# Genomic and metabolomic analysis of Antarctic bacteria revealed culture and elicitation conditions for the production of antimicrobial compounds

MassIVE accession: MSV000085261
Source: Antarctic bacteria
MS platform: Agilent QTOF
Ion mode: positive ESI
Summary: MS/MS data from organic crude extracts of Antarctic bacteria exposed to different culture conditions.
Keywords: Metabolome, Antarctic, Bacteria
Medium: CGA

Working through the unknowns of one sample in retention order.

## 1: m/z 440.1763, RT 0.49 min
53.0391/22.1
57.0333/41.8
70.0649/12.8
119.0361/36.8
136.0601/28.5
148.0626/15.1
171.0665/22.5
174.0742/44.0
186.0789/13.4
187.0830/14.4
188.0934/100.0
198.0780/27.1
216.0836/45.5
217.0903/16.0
Small ions: 70.0649 C4H8N+, 57.0333 C3H5O+, 53.0391 C4H5+. Formula: undetermined. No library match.

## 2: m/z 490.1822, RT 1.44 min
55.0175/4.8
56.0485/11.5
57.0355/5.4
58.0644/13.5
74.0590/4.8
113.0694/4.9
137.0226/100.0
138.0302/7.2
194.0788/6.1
Small ions: 58.0644 C3H8N+, 56.0485 C3H6N+. Formula: undetermined. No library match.

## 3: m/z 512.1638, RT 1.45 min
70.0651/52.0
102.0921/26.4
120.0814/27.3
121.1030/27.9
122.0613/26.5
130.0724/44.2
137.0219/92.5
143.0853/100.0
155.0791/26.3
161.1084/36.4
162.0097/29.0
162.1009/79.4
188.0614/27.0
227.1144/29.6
Precursor loses C12H20O10 to 188.0614. Small ions: 143.0853 C11H11+, 70.0651 C4H8N+. Commonly read as 70.0651 (proline immonium), though other structures fit. Formula: undetermined. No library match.

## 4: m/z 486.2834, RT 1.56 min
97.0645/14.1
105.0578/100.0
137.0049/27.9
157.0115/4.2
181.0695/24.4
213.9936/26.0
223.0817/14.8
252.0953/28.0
Formula candidates: C25H44NO6S+ (100% of fragment height). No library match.

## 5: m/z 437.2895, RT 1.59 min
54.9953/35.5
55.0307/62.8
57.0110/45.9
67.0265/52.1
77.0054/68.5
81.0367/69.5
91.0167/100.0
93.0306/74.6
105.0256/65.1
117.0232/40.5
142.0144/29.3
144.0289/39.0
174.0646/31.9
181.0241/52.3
Composition C25H41O6+; not identified further. This scan alone may not settle the call. Much of the strong signal is not assigned to this ion.

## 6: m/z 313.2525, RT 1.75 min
65.0365/19.9
67.0530/52.4 = C5H7+
77.0380/100.0 = C6H5+
79.0529/31.7 = C6H7+
81.0682/30.5 = C6H9+
91.0532/77.2 = C7H7+
105.0697/25.4 = C8H9+
115.0522/27.5 = C9H7+
117.0693/20.2 = C9H9+
129.0702/52.4 = C10H9+
130.0732/22.5
141.0705/20.4 = C11H9+
142.0746/25.2
155.0855/21.7 = C12H11+
Likely formula C22H32O ([M+H]+, ion C22H33O+).

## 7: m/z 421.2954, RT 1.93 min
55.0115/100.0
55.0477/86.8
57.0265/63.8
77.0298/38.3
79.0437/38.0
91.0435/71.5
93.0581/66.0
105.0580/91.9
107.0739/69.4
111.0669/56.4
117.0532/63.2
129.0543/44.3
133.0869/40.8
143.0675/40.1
Best ion formula, uncertain: C25H41O5+. This scan alone may not settle the call. Much of the strong signal is not assigned to this ion.

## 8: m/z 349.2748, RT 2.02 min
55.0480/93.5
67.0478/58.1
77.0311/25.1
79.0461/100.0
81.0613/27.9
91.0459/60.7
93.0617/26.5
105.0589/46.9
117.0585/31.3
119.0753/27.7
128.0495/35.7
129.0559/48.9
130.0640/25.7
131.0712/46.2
Small ions: 128.0495 C9H6N+. Formula: undetermined. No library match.
